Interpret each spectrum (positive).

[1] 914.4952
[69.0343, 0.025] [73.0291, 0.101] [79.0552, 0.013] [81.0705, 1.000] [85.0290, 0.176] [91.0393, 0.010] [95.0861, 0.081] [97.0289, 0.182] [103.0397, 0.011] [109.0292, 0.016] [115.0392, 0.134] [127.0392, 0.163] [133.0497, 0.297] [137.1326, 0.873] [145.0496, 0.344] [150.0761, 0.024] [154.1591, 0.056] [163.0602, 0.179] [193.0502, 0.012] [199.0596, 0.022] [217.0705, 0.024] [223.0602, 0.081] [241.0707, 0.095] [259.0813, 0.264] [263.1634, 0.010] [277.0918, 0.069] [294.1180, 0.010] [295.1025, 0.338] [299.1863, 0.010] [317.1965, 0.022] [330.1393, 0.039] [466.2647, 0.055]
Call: Best ion formula, uncertain: C42H76NO20+. RT = 5.3 min.
Annotated peaks: 466.2647 C21H40NO10+ | 295.1025 C11H19O9+ | 277.0918 C11H17O8+ | 259.0813 C11H15O7+ | 241.0707 C11H13O6+ | 223.0602 C11H11O5+ | 163.0602 C6H11O5+ | 154.1591 C10H20N+ | 145.0496 C6H9O4+ | 137.1326 C10H17+ | 133.0497 C5H9O4+ | 127.0392 C6H7O3+ | 115.0392 C5H7O3+ | 97.0289 C5H5O2+ | 95.0861 C7H11+ | 85.0290 C4H5O2+ | 81.0705 C6H9+ | 73.0291 C3H5O2+

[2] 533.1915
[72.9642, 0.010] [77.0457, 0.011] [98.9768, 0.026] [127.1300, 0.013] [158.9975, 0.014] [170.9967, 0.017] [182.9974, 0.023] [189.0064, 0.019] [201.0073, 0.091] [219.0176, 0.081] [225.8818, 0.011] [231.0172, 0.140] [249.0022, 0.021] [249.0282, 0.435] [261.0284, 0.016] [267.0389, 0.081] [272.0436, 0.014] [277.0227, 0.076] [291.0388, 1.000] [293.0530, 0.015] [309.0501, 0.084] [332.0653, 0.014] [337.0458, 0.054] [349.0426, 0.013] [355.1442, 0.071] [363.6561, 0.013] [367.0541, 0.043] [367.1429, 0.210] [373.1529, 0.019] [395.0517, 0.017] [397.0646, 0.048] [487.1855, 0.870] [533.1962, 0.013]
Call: Precursor loses CH2O2 to 487.1855. Formula candidates: C20H39O12P2+ (score 0.22, explains 98%). RT = 5.4 min

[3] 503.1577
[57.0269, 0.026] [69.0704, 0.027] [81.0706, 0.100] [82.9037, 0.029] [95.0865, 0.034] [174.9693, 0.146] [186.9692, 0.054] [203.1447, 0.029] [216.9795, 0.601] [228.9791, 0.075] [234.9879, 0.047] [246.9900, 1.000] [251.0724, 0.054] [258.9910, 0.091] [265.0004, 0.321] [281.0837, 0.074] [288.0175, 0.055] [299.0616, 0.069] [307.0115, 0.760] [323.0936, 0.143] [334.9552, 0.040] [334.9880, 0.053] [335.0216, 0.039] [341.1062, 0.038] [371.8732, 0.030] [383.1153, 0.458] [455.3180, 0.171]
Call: Precursor loses C6H12O6 to 323.0936. By mass alone: 81.0706 C6H9+. RT = 5.4 min

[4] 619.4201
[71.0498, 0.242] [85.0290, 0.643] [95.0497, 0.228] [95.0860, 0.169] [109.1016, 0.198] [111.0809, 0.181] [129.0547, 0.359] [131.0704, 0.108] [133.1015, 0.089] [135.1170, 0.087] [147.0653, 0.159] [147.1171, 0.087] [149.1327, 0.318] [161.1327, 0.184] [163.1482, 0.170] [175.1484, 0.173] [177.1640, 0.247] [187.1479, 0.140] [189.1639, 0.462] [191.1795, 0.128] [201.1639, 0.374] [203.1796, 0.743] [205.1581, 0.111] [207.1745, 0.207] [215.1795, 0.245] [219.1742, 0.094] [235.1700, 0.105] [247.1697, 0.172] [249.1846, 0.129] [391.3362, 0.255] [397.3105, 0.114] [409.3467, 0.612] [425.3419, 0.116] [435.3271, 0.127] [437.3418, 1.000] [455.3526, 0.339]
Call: Tentatively CC1OC(OC2CCC3(C)C(CCC4(C)C3CC=C3C5CC(C)(C)CCC5(C(=O)O)CCC34C)C2(C)CO)C(O)C(O)C1O or a related isomer (C36H58O8, [M+H]+). Likely class: Prenol lipids. RT = 7.1 min.
Annotated peaks: 455.3526 C30H47O3+ | 437.3418 C30H45O2+ | 425.3419 C29H45O2+ | 409.3467 C29H45O+ | 397.3105 C27H41O2+ | 391.3362 C29H43+ | 249.1846 C16H25O2+ | 247.1697 C16H23O2+ | 235.1700 C15H23O2+ | 219.1742 C15H23O+ | 215.1795 C16H23+ | 207.1745 C14H23O+ | 205.1581 C14H21O+ | 203.1796 C15H23+ | 201.1639 C15H21+ | 191.1795 C14H23+ | 189.1639 C14H21+ | 187.1479 C14H19+ | 177.1640 C13H21+ | 175.1484 C13H19+ | 163.1482 C12H19+ | 161.1327 C12H17+ | 149.1327 C11H17+ | 147.1171 C11H15+ | 147.0653 C6H11O4+ | 135.1170 C10H15+ | 133.1015 C10H13+ | 131.0704 C6H11O3+ | 129.0547 C6H9O3+ | 111.0809 C7H11O+ | 109.1016 C8H13+ | 95.0860 C7H11+ | 95.0497 C6H7O+ | 85.0290 C4H5O2+ | 71.0498 C4H7O+
Possible structures for C36H58O8 [M+H]+ (probability): 0.08 CC1OC(OC2CCC3(C)C(CCC4(C)C3CC=C3C5CC(C)(C)CCC5(C(=O)O)CCC34C)C2(C)CO)C(O)C(O)C1O | 0.06 CC1OC(OC(=O)C23CCC(C)(C)CC2C2=CCC4C5(C)CCC(O)C(C)(CO)C5CCC4(C)C2(C)CC3)C(O)C(O)C1O (in silico) | 0.05 CC(O)C(O)C(O)C(O)C1OCC2(C)C(CCC3(C)C2CCC2(C)C3CC=C3C4CC(C)(C)CCC4(C(=O)O)CCC32C)O1 | 0.81 none of these

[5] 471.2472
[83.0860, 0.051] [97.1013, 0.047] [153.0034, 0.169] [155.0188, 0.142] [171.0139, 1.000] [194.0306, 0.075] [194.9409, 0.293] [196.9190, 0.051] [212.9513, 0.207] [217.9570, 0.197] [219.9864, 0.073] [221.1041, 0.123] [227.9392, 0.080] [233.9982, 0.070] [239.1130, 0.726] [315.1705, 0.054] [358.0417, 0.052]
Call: Composition C22H41NaO7P+; not identified further. A better scan would help confirm this. RT = 7.3 min

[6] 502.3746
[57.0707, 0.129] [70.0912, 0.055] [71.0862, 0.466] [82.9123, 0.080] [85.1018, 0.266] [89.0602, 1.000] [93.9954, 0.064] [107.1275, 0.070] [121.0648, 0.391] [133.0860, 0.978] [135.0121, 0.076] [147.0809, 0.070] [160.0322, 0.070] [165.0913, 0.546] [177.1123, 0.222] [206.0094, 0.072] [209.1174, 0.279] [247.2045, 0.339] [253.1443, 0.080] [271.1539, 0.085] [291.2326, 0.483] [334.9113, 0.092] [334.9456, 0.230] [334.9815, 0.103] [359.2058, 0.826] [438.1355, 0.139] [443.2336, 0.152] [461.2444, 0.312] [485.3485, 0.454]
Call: Tentatively CCCCCCCCCc1ccc(OCCOCCOCCOCCOCCOCCO)cc1 or a related isomer (C27H48O7, [M+NH4]+). Likely class: Benzene and substituted derivatives. RT = 7.3 min.
Annotated peaks: 485.3485 C27H49O7+ (loss of NH3) | 359.2058 C18H31O7+ | 271.1539 C14H23O5+ | 253.1443 C14H21O4+ | 209.1174 C12H17O3+ | 165.0913 C10H13O2+ | 147.0809 C10H11O+ | 121.0648 C8H9O+ | 85.1018 C6H13+ | 71.0862 C5H11+ | 57.0707 C4H9+
Possible structures for C27H48O7 [M+NH4]+ (probability): 0.21 CCCCCCC(C)(C)c1ccc(OCCOCCOCCOCCOCCOCCO)cc1 | 0.14 CCCCCCCCCc1ccc(OCCOCCOCCOCCOCCOCCO)cc1 | 0.65 none of these

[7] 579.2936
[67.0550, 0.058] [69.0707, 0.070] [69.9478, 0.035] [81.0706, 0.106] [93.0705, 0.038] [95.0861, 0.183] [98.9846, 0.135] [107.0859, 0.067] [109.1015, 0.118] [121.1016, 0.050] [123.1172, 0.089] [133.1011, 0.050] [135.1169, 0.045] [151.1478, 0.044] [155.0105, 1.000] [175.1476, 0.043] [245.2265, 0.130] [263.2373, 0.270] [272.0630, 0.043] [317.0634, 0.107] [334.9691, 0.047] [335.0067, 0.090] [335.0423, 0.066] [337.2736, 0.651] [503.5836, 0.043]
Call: Best ion formula, uncertain: C27H48O11P+. Likely class: Glycerophospholipids. RT = 7.3 min.
Annotated peaks: 337.2736 C21H37O3+ | 317.0634 C9H18O10P+ | 263.2373 C18H31O+ | 245.2265 C18H29+ | 175.1476 C13H19+ | 155.0105 C3H8O5P+ | 151.1478 C11H19+ | 135.1169 C10H15+ | 133.1011 C10H13+ | 123.1172 C9H15+ | 121.1016 C9H13+ | 109.1015 C8H13+ | 107.0859 C8H11+ | 98.9846 H4O4P+ | 95.0861 C7H11+ | 81.0706 C6H9+ | 69.0707 C5H9+ | 67.0550 C5H7+

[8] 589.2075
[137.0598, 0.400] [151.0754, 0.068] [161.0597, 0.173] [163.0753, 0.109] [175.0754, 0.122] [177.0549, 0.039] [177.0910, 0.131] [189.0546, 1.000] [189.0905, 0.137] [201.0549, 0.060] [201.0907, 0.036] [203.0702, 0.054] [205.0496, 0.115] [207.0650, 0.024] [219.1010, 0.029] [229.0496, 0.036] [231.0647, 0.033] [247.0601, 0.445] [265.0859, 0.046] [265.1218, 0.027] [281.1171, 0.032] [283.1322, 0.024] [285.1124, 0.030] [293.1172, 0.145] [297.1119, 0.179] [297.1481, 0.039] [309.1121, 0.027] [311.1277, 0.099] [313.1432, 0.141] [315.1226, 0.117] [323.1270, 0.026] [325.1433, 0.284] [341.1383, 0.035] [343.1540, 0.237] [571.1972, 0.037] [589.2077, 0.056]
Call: Formula candidates: C33H33O10+ (score 0.79, explains 100%). Top candidate: [M+H]+ of C33H32O10. Assuming C33H33O10+: assigned ions: 343.1540 C20H23O5+, 325.1433 C20H21O4+, 315.1226 C18H19O5+, 313.1432 C19H21O4+, 311.1277 C19H19O4+, 297.1119 C18H17O4+, 293.1172 C19H17O3+, 265.0859 C17H13O3+, 247.0601 C13H11O5+, 205.0496 C11H9O4+, 203.0702 C12H11O3+, 201.0549 C12H9O3+, 189.0905 C12H13O2+, 189.0546 C11H9O3+, 177.0910 C11H13O2+, 175.0754 C11H11O2+, 163.0753 C10H11O2+, 161.0597 C10H9O2+, 151.0754 C9H11O2+, 137.0598 C8H9O2+. RT = 7.4 min

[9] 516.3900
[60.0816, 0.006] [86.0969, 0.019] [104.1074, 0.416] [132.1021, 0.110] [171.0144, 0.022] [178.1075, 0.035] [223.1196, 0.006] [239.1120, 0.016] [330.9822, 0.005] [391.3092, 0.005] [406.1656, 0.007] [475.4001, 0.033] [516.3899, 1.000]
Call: Tentatively LDGCC 18:1, CCCCCCCCC=CCCCCCCCC(=O)OCC(O)COC(OCC[N+](C)(C)C)C(=O)[O-] or a related isomer (C28H53NO7, [M+H]+). A better scan would help confirm this. RT = 7.5 min.
Annotated peaks: 516.3899 precursor | 178.1075 C7H16NO4+ | 132.1021 C6H14NO2+ | 104.1074 C5H14NO+ | 86.0969 C5H12N+
Possible structures for C28H53NO7 [M+H]+ (probability): 0.59 LDGCC 18:1, CCCCCCCCC=CCCCCCCCC(=O)OCC(O)COC(OCC[N+](C)(C)C)C(=O)[O-] | 0.41 none of these

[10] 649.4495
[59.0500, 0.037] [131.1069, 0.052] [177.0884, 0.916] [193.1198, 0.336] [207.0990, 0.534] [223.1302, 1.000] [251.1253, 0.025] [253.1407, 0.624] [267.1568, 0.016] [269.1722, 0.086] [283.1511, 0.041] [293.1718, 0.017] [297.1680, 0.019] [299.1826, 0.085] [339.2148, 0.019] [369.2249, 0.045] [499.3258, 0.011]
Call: Best ion formula, uncertain: C32H66NaO11+. This ion alone may not settle the call. RT = 7.5 min.
Annotated peaks: 299.1826 C14H28NaO5+ | 269.1722 C13H26NaO4+ | 131.1069 C7H15O2+

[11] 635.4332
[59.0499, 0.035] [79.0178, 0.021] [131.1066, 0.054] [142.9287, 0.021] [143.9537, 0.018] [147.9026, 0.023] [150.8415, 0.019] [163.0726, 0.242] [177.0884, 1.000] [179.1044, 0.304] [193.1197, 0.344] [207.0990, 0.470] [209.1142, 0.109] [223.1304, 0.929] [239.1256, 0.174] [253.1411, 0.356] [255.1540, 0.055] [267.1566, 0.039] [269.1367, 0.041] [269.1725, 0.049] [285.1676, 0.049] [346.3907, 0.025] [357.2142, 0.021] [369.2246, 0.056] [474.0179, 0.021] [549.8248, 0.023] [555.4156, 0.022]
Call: Best ion formula, uncertain: C40H59O6+. A better scan would help confirm this. Much of the strong signal is not assigned to this ion. RT = 7.5 min

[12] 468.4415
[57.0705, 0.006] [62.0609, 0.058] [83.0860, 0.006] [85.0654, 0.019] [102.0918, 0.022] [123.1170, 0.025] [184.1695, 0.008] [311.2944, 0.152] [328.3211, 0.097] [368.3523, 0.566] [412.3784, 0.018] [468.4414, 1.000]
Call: [M+H]+ of C29H57NO3; probably CCCCCCCCCCCCCCCCCC(=O)OCCN1C(C)(C)CC(O)CC1(C)C or a near isomer. Likely class: Fatty Acyls. RT = 7.6 min.
Annotated peaks: 468.4414 precursor | 368.3523 C23H46NO2+ | 328.3211 C20H42NO2+ | 311.2944 C20H39O2+ | 123.1170 C9H15+ | 62.0609 C2H8NO+
Possible structures for C29H57NO3 [M+H]+ (probability): 0.71 CCCCCCCCCCCCCCCCCC(=O)OCCN1C(C)(C)CC(O)CC1(C)C | 0.29 none of these

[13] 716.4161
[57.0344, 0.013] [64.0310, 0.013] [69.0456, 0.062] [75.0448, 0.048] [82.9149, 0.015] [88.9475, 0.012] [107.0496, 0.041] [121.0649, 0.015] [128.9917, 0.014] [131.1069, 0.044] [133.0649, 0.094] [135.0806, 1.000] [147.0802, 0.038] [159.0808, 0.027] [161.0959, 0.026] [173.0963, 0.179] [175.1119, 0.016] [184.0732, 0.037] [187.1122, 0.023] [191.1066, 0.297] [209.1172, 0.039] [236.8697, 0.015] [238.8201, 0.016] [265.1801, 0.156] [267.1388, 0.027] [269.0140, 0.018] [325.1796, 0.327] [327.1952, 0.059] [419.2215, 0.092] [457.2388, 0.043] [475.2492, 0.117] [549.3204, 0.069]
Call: Tentatively CCCCOCC(O)COc1ccc(C(C)(C)c2ccc(OCC(O)COc3ccc(C(C)(C)c4ccc(OCC5CO5)cc4)cc3)cc2)cc1 or a related isomer (C43H54O8, [M+NH4]+). Likely class: Benzene and substituted derivatives. RT = 7.8 min.
Annotated peaks: 549.3204 C34H45O6+ | 475.2492 C30H35O5+ | 457.2388 C30H33O4+ | 419.2215 C27H31O4+ | 327.1952 C21H27O3+ | 325.1796 C21H25O3+ | 265.1801 C16H25O3+ | 191.1066 C12H15O2+ | 173.0963 C12H13O+ | 135.0806 C9H11O+ | 133.0649 C9H9O+ | 131.1069 C7H15O2+ | 107.0496 C7H7O+ | 75.0448 C3H7O2+
Possible structures for C43H54O8 [M+NH4]+ (probability): 0.37 CCCCOCC(O)COc1ccc(C(C)(C)c2ccc(OCC(O)COc3ccc(C(C)(C)c4ccc(OCC5CO5)cc4)cc3)cc2)cc1 | 0.15 CC(C)COCC(O)COc1ccc(C(C)(C)c2ccc(OCC(O)COc3ccc(C(C)(C)c4ccc(OCC5CO5)cc4)cc3)cc2)cc1 | 0.48 none of these

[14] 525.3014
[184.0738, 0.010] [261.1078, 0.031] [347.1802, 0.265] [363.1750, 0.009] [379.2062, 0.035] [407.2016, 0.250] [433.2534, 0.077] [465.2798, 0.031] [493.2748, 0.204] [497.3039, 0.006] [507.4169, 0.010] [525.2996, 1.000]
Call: Precursor loses CH4O to 493.2748, C2H4O2 to 465.2798. Formula candidates: C23H45N2O11+ (score 0.35, explains 93%); C35H41O4+ (score 0.14, explains 90%). RT = 7.9 min

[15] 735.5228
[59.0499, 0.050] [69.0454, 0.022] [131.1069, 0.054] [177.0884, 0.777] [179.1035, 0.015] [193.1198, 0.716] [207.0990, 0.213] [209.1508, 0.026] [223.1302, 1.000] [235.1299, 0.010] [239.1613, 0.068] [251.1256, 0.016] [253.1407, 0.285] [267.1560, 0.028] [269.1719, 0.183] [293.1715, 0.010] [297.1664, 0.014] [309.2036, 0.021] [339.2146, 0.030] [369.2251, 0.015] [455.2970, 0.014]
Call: By mass alone: 131.1069 C7H15O2+, 59.0499 C3H7O+. Formula candidates: C37H76NaO12+ (score 0.10, explains 96%). RT = 8.0 min

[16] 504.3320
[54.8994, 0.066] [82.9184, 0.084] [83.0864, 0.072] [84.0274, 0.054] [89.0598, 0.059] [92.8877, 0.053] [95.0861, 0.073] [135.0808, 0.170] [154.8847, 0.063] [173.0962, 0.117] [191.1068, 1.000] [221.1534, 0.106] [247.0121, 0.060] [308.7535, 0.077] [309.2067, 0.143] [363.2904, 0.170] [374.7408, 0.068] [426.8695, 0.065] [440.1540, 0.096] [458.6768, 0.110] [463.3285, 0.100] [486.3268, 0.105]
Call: Best ion formula, uncertain: C29H46NO6+. RT = 8.1 min.
Annotated peaks: 463.3285 C27H45NO5+• | 363.2904 C23H39O3+ | 309.2067 C18H29O4+ | 221.1534 C14H21O2+ | 191.1068 C12H15O2+ | 173.0962 C12H13O+ | 135.0808 C9H11O+ | 95.0861 C7H11+ | 83.0864 C6H11+
Possible structures for C29H42O6 [M+NH4]+ (probability): 0.13 Camphoratin C, C=C(CCC(C)C1CCC2C3=C(C(=O)CC21C)C1(C)CCC(O)C(C)(O)C1CC3=O)C(C)C(=O)O | 0.07 C=C(CCC(C)C1CCC2C3=C(C(=O)CC21C)C1(C)CCC(=O)C(C)(O)C1CC3O)C(C)C(=O)O | 0.80 none of these

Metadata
Organism or sample type: Anemone tomentosa
Instrument: Orbitrap Fusion
Material: stem
Setting: botanical garden, adult live plants
Title: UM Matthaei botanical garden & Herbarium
